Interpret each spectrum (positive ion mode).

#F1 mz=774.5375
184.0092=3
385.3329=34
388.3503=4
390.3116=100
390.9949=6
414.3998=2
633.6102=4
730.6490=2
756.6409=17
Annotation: Ion formula C45H77NO7P+; adduct and structure open. Likely class: Glycerophospholipids. This scan alone may not settle the call. Confidence 0.98. It comes off at 51.7 min.
Fragment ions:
- m/z 385.3329 C26H43NO+•
- m/z 390.3116 C21H45NO3P+

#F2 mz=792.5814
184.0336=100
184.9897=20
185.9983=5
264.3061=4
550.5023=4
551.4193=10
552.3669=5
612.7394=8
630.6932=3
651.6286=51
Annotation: Ion formula C46H83NO7P+; adduct and structure open. This scan alone may not settle the call. It comes off at 51.7 min.

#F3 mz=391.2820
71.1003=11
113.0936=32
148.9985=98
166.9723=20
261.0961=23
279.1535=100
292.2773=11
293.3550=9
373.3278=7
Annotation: Ion formula probably C24H39O4+. This scan alone may not settle the call. Much of the strong signal is not assigned to this ion. It comes off at 51.8 min.

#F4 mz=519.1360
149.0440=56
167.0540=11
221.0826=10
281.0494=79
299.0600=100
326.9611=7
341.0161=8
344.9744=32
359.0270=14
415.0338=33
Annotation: No confident match or formula. It comes off at 52.0 min.

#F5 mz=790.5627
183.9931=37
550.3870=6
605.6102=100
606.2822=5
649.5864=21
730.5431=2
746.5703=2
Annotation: Ion formula probably C44H82NNaO7P+. Another ion of the same compound would help confirm this. Confidence 0.60. It comes off at 52.2 min.

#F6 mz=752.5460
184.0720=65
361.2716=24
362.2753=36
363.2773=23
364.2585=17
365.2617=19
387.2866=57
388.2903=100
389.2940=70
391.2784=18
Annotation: Not annotated. It comes off at 52.7 min.

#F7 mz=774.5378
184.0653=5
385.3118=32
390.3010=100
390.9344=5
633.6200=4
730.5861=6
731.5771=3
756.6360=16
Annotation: Ion formula C45H77NO7P+; adduct and structure open. Likely class: Glycerophospholipids. This scan alone may not settle the call. Confidence 0.98. It comes off at 52.8 min.

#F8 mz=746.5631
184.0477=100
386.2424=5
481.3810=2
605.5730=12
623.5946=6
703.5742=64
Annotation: Ion formula probably C41H81NO8P+. Likely class: Glycerophospholipids. Confidence 0.83. It comes off at 52.9 min.
Fragment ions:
- m/z 386.2424 C20H37NO4P+
- m/z 623.5946 C40H79O4+

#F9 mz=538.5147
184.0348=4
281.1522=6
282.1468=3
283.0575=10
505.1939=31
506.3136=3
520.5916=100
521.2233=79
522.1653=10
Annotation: Ion formula probably C34H68NO3+. Another ion of the same compound would help confirm this. Much of the strong signal is not assigned to this ion. It comes off at 53.0 min.

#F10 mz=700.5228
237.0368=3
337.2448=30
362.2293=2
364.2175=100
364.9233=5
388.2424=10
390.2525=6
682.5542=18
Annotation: Ion formula C39H75NO7P+; adduct and structure open. Likely class: Glycerophospholipids. This scan alone may not settle the call. Confidence 0.96. It comes off at 53.0 min.
Fragment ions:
- m/z 388.2424 C16H39NO7P+

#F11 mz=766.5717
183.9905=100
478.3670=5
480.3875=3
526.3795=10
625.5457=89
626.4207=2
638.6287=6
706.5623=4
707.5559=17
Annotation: Ion formula probably C44H81NO7P+. Likely class: Glycerophospholipids. Confidence 0.77. It comes off at 53.6 min.
Fragment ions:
- m/z 183.9905 C7H5O4P+•
- m/z 707.5559 C42H78NO5P+•

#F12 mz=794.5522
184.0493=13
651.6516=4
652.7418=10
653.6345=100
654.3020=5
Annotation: Ion formula probably C45H79NO8P+. The selected precursor is its M+2 isotope peak. It comes off at 53.7 min.

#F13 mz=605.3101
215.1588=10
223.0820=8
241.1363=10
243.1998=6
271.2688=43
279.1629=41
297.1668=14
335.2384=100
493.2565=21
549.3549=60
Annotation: Ion formula C33H51O6P2+; adduct and structure open. This scan alone may not settle the call. It comes off at 53.8 min.

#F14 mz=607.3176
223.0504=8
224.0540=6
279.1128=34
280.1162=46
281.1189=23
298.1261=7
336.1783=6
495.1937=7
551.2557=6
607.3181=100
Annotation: Ion formula probably C33H51O6P2+. The selected precursor is its M+2 isotope peak. It comes off at 53.9 min.

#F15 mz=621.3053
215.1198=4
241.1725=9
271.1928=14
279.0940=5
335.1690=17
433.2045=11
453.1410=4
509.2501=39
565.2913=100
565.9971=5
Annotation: Ion formula C33H51O7P2+; adduct and structure open. This scan alone may not settle the call. It comes off at 53.9 min.

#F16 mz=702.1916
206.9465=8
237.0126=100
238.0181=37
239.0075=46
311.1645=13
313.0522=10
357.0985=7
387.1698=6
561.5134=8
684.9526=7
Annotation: Ranked ion formulas (unconfirmed): C32H38N3O11P2+ (89% of fragment height). It comes off at 54.6 min.

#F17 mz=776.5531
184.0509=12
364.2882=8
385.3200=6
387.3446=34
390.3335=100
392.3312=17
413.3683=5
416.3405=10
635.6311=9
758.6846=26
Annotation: Probably PE 40:5, C45H80NO8P, as [M+H-H2O]+. Confidence 0.73. It comes off at 54.6 min.
Fragment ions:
- m/z 387.3446 C23H47O4+
- m/z 390.3335 C25H44NO2+

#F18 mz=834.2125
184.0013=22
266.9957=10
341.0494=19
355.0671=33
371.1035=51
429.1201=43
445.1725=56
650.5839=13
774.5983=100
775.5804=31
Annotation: Reads as siloxane background ion. This scan alone may not settle the call. Confidence 0.91. It comes off at 54.7 min.

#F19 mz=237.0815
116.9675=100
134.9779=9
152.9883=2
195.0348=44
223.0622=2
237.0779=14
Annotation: Reads as calcium adduct ion (CaC8H21O3S+). Confidence 0.93. It comes off at 54.7 min.

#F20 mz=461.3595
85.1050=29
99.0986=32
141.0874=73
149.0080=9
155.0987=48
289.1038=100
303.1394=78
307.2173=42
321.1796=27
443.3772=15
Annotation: Ion formula probably C29H49O4+. This scan alone may not settle the call. Much of the strong signal is not assigned to this ion. It comes off at 55.0 min.

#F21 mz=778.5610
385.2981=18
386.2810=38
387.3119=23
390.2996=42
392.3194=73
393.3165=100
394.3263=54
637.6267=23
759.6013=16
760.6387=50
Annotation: Ion formula probably C45H79NO7P+. The selected precursor is its M+2 isotope peak. It comes off at 55.2 min.

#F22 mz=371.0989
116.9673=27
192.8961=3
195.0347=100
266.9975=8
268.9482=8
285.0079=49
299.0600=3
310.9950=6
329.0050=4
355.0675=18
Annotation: Reads as siloxane background ion. Confidence 0.95. It comes off at 55.3 min.

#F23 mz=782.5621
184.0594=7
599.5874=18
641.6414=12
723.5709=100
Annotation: Ion formula C42H82NNaO8P+; adduct and structure open. This scan alone may not settle the call. It comes off at 55.3 min.

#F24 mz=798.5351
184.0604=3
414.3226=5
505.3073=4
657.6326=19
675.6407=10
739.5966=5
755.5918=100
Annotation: Ion formula C45H78NNaO7P+; adduct and structure open. This scan alone may not settle the call. Much of the strong signal is not assigned to this ion. It comes off at 55.4 min.

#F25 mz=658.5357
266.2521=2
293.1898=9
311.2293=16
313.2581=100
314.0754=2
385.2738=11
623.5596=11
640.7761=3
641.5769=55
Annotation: Ion formula C41H72NO5+; adduct and structure open. This scan alone may not settle the call. It comes off at 55.5 min.

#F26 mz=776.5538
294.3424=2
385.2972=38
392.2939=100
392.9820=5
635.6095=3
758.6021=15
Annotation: Ion formula C45H79NO7P+; adduct and structure open. Likely class: Glycerophospholipids. This scan alone may not settle the call. Confidence 0.96. It comes off at 55.6 min.
Fragment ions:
- m/z 385.2972 C25H39NO2+•
- m/z 392.2939 C27H38NO+

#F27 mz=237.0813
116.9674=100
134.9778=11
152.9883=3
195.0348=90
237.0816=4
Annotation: Reads as calcium adduct ion (CaC8H21O3S+). Confidence 0.93. It comes off at 55.8 min.

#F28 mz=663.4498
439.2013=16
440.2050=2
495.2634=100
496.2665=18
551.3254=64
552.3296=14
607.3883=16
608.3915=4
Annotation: Likely Tris(2,4-di-tert-butylphenyl)phosphate, CC(C)(C)c1ccc(OP(=O)(Oc2ccc(C(C)(C)C)cc2C(C)(C)C)Oc2ccc(C(C)(C)C)cc2C(C)(C)C)c(C(C)(C)C)c1 or a close isomer (C42H63O4P, [M+H]+). Likely class: Organic phosphoric acids and derivatives. Confidence 0.75. It comes off at 55.9 min.
Fragment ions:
- m/z 439.2013 C26H32O4P+
- m/z 495.2634 C30H40O4P+
- m/z 551.3254 C34H48O4P+
- m/z 607.3883 C38H56O4P+ (loss of C4H8)
Structure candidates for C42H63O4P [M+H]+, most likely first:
- Tris(2,4-di-tert-butylphenyl)phosphate, CC(C)(C)c1ccc(OP(=O)(Oc2ccc(C(C)(C)C)cc2C(C)(C)C)Oc2ccc(C(C)(C)C)cc2C(C)(C)C)c(C(C)(C)C)c1, p=0.42
- something else, p=0.58

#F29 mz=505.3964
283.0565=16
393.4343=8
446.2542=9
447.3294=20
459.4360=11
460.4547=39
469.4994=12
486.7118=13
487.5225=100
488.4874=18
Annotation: Ion formula probably C30H53N2O4+. This scan alone may not settle the call. Much of the strong signal is not assigned to this ion. It comes off at 55.9 min.

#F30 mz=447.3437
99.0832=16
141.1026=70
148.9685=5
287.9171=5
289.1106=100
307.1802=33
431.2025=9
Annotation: Ion formula probably C28H47O4+. Much of the strong signal is not assigned to this ion. It comes off at 56.1 min.

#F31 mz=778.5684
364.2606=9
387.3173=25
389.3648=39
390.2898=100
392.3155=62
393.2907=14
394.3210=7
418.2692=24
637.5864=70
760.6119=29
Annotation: Tentatively the lipid PE 40:4 (C45H82NO8P, [M+H-H2O]+). Confidence 0.53. It comes off at 56.2 min.
Fragment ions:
- m/z 389.3648 C26H47NO+•
- m/z 392.3155 C24H42NO3+
- m/z 418.2692 C21H41NO5P+
- m/z 637.5864 C44H77O2+

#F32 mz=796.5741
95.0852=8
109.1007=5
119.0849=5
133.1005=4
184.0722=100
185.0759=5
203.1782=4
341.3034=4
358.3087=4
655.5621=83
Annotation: Fragments with one fitting formula: 109.1007 C8H13+, 95.0852 C7H11+. It comes off at 56.5 min.

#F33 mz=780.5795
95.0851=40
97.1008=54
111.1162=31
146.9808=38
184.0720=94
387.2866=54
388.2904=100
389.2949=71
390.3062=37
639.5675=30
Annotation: Fragments with one fitting formula: 111.1162 C8H15+, 97.1008 C7H13+, 95.0851 C7H11+. It comes off at 56.7 min.

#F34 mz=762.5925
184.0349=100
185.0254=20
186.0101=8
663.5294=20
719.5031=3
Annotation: Ion formula probably C42H85NO8P+. This scan alone may not settle the call. Confidence 0.65. It comes off at 56.7 min.
Fragment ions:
- m/z 184.0349 C8H8O5+•
- m/z 663.5294 C37H76O7P+ (loss of C5H9NO)

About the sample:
Sample origin: Mus musculus
Acquired on: LTQ Orbitrap Velos Pro
Time: 1 days
Material: lung
Method: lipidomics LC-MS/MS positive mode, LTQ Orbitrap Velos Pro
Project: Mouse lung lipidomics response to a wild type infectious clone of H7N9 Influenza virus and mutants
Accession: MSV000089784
